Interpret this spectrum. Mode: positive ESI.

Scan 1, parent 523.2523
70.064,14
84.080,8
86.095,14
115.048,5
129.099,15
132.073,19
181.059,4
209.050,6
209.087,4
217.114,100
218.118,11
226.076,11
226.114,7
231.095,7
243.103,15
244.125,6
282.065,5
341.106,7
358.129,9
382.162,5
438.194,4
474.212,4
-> Low-mass fragments fit 84.080 C5H10N+, 70.064 C4H8N+. Retention 2.6 min.

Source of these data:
Sample origin: Mus musculus
Acquired on: impact
Method: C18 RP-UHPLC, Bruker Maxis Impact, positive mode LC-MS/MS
Keywords: GNPS, Metabolomics, mus musculus
